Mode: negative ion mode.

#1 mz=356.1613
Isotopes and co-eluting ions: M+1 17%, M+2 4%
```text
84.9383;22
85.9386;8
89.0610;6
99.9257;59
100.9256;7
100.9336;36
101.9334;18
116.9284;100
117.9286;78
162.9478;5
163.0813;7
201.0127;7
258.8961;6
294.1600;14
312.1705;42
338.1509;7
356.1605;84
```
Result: Precursor loses CO2 to 312.1705. Formula: undetermined. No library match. It comes off at 6.9 min. Collision energy 30.

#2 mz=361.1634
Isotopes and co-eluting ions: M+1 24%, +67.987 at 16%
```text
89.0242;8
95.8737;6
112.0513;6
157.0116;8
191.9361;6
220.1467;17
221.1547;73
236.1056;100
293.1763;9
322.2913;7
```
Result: Tentatively CC(C)(C)C1=CC(O)(CCC(=O)O)C=C(C(C)(C)C)C1=O (C17H26O4, [M-H+HCOONa]-). Another ion of the same compound would help confirm this. (p = 0.62). It comes off at 7.0 min. Collision energy 30.
Peaks: 89.0242 C3H5O3- | 157.0116 C4H6NaO5- | 220.1467 C14H20O2-• | 221.1547 C14H21O2- | 236.1056 C13H16O4-• | 293.1763 C17H25O4-

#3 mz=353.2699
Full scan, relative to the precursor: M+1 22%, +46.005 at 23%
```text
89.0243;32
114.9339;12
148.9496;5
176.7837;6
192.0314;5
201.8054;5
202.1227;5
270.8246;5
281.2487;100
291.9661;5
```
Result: Tentatively the lipid FA 18:1 ester of lactic acid (C21H38O4, [M-H]-). This scan alone may not settle the call. (p = 0.65). It comes off at 7.0 min. Collision energy 30.
Peaks: 89.0243 C3H5O3- | 281.2487 C18H33O2-

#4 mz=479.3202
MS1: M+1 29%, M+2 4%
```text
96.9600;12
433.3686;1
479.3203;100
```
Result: C28H47O4S-; most likely C28H48O4S as [M-H]-. No structure assigned. Likely class: Steroids and steroid derivatives. (p = 0.78). It comes off at 7.2 min. Collision energy 30.
Peaks: 96.9600 HO4S- | 479.3203 precursor
Ranked candidates for C28H48O4S [M-H]-: CC(C)C(C)CCC(C)C1CCC2C3=CCC4CC(OS(=O)(=O)O)CCC4(C)C3CCC21C (in silico): 0.07 | CC(C)CCCC(C)C1CCC2C1(C)CCC1C3(C)CCC(OS(=O)(=O)O)CC3=CCC12C: 0.04 | none of these: 0.89

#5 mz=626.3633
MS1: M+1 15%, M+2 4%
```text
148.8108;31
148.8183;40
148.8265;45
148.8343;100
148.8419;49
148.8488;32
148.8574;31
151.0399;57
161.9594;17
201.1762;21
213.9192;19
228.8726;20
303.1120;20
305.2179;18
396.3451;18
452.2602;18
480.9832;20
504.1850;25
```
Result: Ion formula probably C33H53O11-. The selected precursor is its M+1 isotope peak. It comes off at 7.3 min. Collision energy 30.

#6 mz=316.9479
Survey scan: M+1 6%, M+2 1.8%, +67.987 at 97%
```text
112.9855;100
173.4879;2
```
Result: Reads as salt cluster ion (C5HO6F6Na2-). This scan alone may not settle the call. (p = 0.93). It comes off at 7.3 min. Collision energy 30.

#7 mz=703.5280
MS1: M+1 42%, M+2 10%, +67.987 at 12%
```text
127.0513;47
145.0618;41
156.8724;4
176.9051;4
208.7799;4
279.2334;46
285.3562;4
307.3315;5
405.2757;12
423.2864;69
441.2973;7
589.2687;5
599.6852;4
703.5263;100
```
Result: Ion formula probably C41H71N2O7-. (p = 0.74). It comes off at 7.4 min. Collision energy 30.
Peaks: 127.0513 C5H7N2O2- | 145.0618 C5H9N2O3- | 279.2334 C18H31O2- | 405.2757 C23H37N2O4- | 423.2864 C23H39N2O5- | 441.2973 C23H41N2O6- | 703.5263 precursor

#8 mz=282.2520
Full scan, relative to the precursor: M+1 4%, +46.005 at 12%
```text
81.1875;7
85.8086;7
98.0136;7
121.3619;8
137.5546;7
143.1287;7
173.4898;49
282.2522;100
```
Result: Ion formula probably C18H33O2-. The selected precursor is its M+1 isotope peak. It comes off at 7.5 min. Collision energy 30.

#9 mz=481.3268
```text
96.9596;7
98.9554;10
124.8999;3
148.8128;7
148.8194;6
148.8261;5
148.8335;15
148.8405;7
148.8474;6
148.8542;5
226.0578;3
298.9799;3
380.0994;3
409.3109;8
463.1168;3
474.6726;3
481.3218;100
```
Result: Ion formula probably C28H47O4S-. The selected precursor is its M+2 isotope peak. The spectrum may be mixed. It comes off at 7.5 min. Collision energy 30.

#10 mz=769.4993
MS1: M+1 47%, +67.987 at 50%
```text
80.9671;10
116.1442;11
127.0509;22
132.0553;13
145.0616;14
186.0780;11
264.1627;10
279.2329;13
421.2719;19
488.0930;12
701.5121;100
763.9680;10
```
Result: Formula: undetermined. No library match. It comes off at 7.5 min. Collision energy 30.

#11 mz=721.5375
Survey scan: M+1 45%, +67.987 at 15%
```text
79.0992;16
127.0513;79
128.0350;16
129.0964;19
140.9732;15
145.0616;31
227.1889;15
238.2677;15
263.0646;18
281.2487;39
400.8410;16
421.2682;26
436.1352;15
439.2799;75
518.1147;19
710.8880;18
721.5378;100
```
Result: Ion formula probably C41H73N2O8-. (p = 0.64). It comes off at 7.6 min. Collision energy 30.
Peaks: 127.0513 C5H7N2O2- | 128.0350 C5H6NO3- | 145.0616 C5H9N2O3- | 263.0646 C9H13NO8-• | 281.2487 C18H33O2- | 439.2799 C23H39N2O6- | 721.5378 precursor

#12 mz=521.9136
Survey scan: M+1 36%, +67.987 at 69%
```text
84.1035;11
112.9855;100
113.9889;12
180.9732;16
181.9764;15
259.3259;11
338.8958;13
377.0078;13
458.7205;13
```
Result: Likely inorganic or metal-containing ion. This scan alone may not settle the call. (p = 0.78). It comes off at 7.6 min. Collision energy 30.

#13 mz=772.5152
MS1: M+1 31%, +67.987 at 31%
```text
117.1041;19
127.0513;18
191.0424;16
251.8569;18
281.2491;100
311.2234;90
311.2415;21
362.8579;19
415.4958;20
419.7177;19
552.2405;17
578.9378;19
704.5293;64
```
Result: Ion formula probably C41H75NO10P-. It comes off at 7.7 min. Collision energy 30.

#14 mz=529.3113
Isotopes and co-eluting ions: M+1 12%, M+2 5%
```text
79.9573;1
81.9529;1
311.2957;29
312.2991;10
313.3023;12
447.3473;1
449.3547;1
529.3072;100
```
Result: Ion formula probably C28H47O7S-. The selected precursor is its M+2 isotope peak. (p = 0.67). It comes off at 7.7 min. Collision energy 30.

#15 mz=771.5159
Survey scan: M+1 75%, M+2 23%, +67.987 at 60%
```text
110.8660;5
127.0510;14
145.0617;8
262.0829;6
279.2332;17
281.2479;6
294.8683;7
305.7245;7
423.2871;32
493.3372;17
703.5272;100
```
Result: Formula: undetermined. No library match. It comes off at 7.8 min. Collision energy 30.

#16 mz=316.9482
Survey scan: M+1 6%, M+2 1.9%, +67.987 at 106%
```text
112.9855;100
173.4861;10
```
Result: Likely inorganic or metal-containing ion. This scan alone may not settle the call. (p = 0.78). It comes off at 7.9 min. Collision energy 30.

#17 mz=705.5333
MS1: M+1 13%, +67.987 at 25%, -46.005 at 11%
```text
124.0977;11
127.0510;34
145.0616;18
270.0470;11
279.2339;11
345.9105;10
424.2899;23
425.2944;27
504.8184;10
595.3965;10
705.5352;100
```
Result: Ion formula probably C41H71N2O7-. The selected precursor is its M+2 isotope peak. (p = 0.68). It comes off at 8.1 min. Collision energy 30.

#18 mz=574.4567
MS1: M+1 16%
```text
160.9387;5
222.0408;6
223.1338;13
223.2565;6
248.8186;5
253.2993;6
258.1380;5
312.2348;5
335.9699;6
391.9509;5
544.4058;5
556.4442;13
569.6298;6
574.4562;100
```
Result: Composition C36H61O5-; not identified further. The selected precursor is its M+1 isotope peak. It comes off at 8.1 min. Collision energy 30.

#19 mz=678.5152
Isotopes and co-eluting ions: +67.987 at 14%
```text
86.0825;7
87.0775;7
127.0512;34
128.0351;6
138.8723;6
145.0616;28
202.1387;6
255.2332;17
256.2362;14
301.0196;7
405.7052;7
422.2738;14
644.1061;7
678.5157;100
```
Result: C39H69N2O7-; most likely C39H70N2O7 as [M-H]-. No structure assigned. Likely class: Carboxylic acids and derivatives. The selected precursor is its M+1 isotope peak. (p = 0.78). It comes off at 8.3 min. Collision energy 30.

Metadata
Source: Helicoverpa armigera
Mass spectrometer: Thermo Fusion Tribrid Orbitrap
Sample: time: mid response (12-24 h); medium: artificial diet; treatment: artificial diet (control); method: negative mode; material: whole larvae; chromatography: Reversed phase; ACQUITY UPLC HSS T3 (100 x 2.1mm,1.8um)
Study: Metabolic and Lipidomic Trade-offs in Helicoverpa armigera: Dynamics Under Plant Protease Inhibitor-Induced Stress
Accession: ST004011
